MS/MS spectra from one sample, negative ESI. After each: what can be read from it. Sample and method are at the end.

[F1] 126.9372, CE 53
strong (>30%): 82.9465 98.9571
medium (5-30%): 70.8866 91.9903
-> Reads as inorganic or metal-containing ion. Estimated probability 0.80. Elutes at 88 s.

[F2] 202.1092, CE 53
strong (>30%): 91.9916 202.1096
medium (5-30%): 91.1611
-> Best ion formula, uncertain: C9H16NO4-. This scan alone may not settle the call. Elutes at 85 s.

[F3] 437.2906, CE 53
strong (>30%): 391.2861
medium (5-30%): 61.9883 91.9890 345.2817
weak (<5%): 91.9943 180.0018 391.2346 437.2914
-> Ion formula C25H41O6-; adduct and structure open. This scan alone may not settle the call. Estimated probability 0.96. Elutes at 79 s.
Peak formulas, by exact mass: m/z 391.2861 C24H39O4-; m/z 437.2914 precursor

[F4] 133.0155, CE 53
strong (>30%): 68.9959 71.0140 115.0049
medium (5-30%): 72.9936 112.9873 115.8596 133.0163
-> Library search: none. Formula: undetermined. Mass differences fit H2O to 115.0049. The spectrum may be mixed. Elutes at 85 s.

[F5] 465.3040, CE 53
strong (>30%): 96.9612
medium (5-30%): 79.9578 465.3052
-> Likely cholesterol sulfate, CC(C)CCCC(C)C1CCC2C3CC=C4CC(OS(=O)(=O)O)CCC4(C)C3CCC12C or a close isomer (C27H46O4S, [M-H]-). Likely class: Steroids and steroid derivatives. This scan alone may not settle the call. Estimated probability 0.79. Elutes at 88 s.
Peak formulas, by exact mass: m/z 96.9612 HO4S-; m/z 465.3052 precursor
Ranked candidates for C27H46O4S [M-H]-: cholesterol sulfate, CC(C)CCCC(C)C1CCC2C3CC=C4CC(OS(=O)(=O)O)CCC4(C)C3CCC12C: 0.42; other: 0.58

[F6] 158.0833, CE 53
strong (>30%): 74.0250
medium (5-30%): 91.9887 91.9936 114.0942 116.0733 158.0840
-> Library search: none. Formula: undetermined. Mass differences fit C2H2O to 116.0733, CO2 to 114.0942. Elutes at 82 s.

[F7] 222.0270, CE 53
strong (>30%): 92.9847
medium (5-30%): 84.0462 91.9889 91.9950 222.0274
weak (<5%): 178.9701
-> Likely formula C7H13NO3S2 ([M-H]-, ion C7H12NO3S2-). Estimated probability 0.83. Elutes at 88 s.
Peak formulas, by exact mass: m/z 84.0462 C4H6NO-; m/z 92.9847 C2H5S2-; m/z 222.0274 precursor
Ranked candidates for C7H13NO3S2 [M-H]-: 2-acetamido-3-(methylsulfanylmethylsulfanyl)propanoic acid, CSCSCC(NC(C)=O)C(=O)O: 0.48; CCSSCC(NC(C)=O)C(=O)O (in silico): 0.03; other: 0.49

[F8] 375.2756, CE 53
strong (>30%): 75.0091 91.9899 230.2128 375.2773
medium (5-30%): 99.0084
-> Best ion formula, uncertain: C20H39O6-. Estimated probability 0.52. Elutes at 85 s.
Peak formulas, by exact mass: m/z 75.0091 C2H3O3-; m/z 99.0084 C4H3O3-; m/z 375.2773 precursor

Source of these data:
Mass spectrometer: Thermo Q Exactive Orbitrap
Run type: pooled QC
Run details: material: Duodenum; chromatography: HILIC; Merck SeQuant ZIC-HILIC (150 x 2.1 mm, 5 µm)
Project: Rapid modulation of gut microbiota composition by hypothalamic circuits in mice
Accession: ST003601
